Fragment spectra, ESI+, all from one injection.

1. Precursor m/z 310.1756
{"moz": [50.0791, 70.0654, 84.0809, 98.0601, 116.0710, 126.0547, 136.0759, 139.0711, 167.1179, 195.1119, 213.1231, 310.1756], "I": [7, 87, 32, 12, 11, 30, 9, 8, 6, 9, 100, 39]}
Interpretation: [M+H]+ of C15H23N3O4; probably Pro-Pro-Pro, O=C(O)C1CCCN1C(=O)C1CCCN1C(=O)C1CCCN1 or a near isomer. Class: Polypeptides. Confidence 0.78. Observed at 0.4 min.
Peak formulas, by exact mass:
- 70.0654 = C4H8N+
- 84.0809 = C5H10N+
- 98.0601 = C5H8NO+
- 116.0710 = C5H10NO2+ (loss of C10H14N2O2)
- 126.0547 = C6H8NO2+ (loss of C9H16N2O2)
- 136.0759 = C8H10NO+ (loss of C7H14N2O3)
- 139.0711 = C3H11N2O4+ (loss of C12H13N)
- 167.1179 = C9H15N2O+ (loss of C6H9NO3)
- 195.1119 = C10H15N2O2+ (loss of C5H9NO2)
- 213.1231 = C10H17N2O3+ (loss of C5H7NO)
- 310.1756 = precursor
Candidates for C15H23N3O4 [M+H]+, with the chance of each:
- Pro-Pro-Pro, O=C(O)C1CCCN1C(=O)C1CCCN1C(=O)C1CCCN1 78%
- other 22%

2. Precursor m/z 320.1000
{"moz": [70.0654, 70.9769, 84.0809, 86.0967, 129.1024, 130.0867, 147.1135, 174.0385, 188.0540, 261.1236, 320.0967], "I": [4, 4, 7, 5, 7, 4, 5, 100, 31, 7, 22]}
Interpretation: Fragments with one fitting formula: 129.1024 C6H13N2O+, 84.0809 C5H10N+. Formula: undetermined. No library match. Observed at 0.4 min.

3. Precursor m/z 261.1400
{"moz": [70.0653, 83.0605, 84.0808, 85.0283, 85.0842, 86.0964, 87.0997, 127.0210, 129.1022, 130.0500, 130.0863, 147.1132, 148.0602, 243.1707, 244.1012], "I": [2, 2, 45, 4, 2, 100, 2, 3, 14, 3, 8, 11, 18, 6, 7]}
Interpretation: Fragments with one fitting formula: 147.1132 C6H15N2O2+, 84.0808 C5H10N+. Formula: undetermined. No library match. Observed at 0.4 min.

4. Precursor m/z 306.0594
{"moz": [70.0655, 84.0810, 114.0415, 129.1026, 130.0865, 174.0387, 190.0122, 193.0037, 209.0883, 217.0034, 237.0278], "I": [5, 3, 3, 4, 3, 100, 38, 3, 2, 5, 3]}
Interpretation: Best ion formula, uncertain: C10H13KN5O4+. This ion alone may not settle the call. Confidence 0.59. Observed at 0.4 min.
Peak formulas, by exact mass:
- 70.0655 = C4H8N+
- 190.0122 = C5H5KN5O+ (loss of C5H8O3)

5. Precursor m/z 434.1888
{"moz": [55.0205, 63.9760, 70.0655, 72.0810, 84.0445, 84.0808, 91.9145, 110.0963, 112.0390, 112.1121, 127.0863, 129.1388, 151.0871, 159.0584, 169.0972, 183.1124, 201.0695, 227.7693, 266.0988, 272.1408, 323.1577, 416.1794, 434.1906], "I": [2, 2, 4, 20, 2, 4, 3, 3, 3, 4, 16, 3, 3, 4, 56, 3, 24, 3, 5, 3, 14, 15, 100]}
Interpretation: Best ion formula, uncertain: C17H32N5O4S2+. Confidence 0.64. Observed at 0.4 min.
Peak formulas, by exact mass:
- 70.0655 = C4H8N+
- 72.0810 = C4H10N+
- 84.0445 = C4H6NO+
- 84.0808 = C5H10N+
- 110.0963 = C7H12N+
- 112.0390 = C5H6NO2+
- 112.1121 = C7H14N+
- 127.0863 = C6H11N2O+
- 129.1388 = C7H17N2+
- 151.0871 = C8H11N2O+
- 159.0584 = C6H11N2OS+
- 169.0972 = C8H13N2O2+
- 183.1124 = C9H15N2O2+
- 266.0988 = C9H20N3O2S2+ (loss of C8H12N2O2)
- 323.1577 = C12H27N4O2S2+ (loss of C5H5NO2)
- 416.1794 = C17H30N5O3S2+ (loss of H2O)
- 434.1906 = precursor

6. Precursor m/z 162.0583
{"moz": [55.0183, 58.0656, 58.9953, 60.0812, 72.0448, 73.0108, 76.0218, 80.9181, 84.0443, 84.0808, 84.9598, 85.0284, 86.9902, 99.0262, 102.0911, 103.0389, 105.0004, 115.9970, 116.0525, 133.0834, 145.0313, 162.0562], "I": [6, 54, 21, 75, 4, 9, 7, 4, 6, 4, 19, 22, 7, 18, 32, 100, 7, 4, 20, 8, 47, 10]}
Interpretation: Likely formula C6H11NO2S ([M+H]+, ion C6H12NO2S+). Class: Carboxylic acids and derivatives. Confidence 0.86. Observed at 0.4 min.
Peak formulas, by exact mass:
- 55.0183 = C3H3O+ (loss of C3H9NOS)
- 58.0656 = C3H8N+ (loss of C3H4O2S)
- 58.9953 = C2H3S+ (loss of C4H9NO2)
- 60.0812 = C3H10N+ (loss of C3H2O2S)
- 72.0448 = C3H6NO+ (loss of C3H6OS)
- 73.0108 = C3H5S+ (loss of C3H7NO2)
- 76.0218 = C2H6NS+ (loss of C4H6O2)
- 84.0443 = C4H6NO+ (loss of C2H6OS)
- 84.0808 = C5H10N+ (loss of CH2O2S)
- 85.0284 = C4H5O2+ (loss of C2H7NS)
- 86.9902 = C3H3OS+ (loss of C3H9NO)
- 99.0262 = C5H7S+ (loss of CH5NO2)
- 102.0911 = C5H12NO+ (loss of COS)
- 105.0004 = C3H5O2S+ (loss of C3H7N)
- 116.0525 = C5H10NS+ (loss of CH2O2)
- 145.0313 = C6H9O2S+ (loss of NH3)
Candidates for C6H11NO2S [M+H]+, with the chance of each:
- CC1(C)NC(C(=O)O)CS1 13%
- 2-ethyl-1,3-thiazolidine-4-carboxylic acid, CCC1NC(C(=O)O)CS1 12%
- other 75%

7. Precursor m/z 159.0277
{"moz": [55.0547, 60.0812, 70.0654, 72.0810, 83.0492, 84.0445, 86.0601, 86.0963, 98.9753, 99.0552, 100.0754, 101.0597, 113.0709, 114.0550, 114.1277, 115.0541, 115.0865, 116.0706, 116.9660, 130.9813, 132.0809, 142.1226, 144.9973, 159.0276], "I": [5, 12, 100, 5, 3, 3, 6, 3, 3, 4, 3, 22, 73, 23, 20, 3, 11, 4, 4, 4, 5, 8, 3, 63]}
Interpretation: Composition C5H4N4NaO+; not identified further. May be an in-source fragment. Some main peaks are unassigned, so the spectrum may be mixed. Observed at 0.4 min.

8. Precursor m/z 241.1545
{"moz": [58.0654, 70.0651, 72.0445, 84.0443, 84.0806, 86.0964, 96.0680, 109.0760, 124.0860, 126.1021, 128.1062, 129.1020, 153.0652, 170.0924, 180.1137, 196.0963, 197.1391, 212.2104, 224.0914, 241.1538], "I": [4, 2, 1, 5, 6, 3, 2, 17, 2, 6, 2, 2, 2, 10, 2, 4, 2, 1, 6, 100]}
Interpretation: Best ion formula, uncertain: C12H21N2O3+. This scan alone may not settle the call. Confidence 0.77. Observed at 0.4 min.
Peak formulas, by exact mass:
- 58.0654 = C3H8N+ (loss of C9H13NO3)
- 70.0651 = C4H8N+ (loss of C8H13NO3)
- 72.0445 = C3H6NO+ (loss of C9H15NO2)
- 84.0443 = C4H6NO+ (loss of C8H15NO2)
- 84.0806 = C5H10N+ (loss of C7H11NO3)
- 86.0964 = C5H12N+ (loss of C7H9NO3)
- 109.0760 = C6H9N2+ (loss of C6H12O3)
- 128.1062 = C7H14NO+ (loss of C5H7NO2)
- 129.1020 = C6H13N2O+ (loss of C6H8O2)
- 153.0652 = C7H9N2O2+ (loss of C5H12O)
- 180.1137 = C11H16O2+•
- 196.0963 = C10H14NO3+ (loss of C2H7N)
- 241.1538 = precursor

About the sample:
Organism: Rattus
Acquired on: Q Exactive
Preparation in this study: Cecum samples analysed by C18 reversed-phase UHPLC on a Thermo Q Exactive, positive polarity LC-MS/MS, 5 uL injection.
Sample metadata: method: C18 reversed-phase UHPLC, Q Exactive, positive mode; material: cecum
Project: SEED - Rat Cecum
Repository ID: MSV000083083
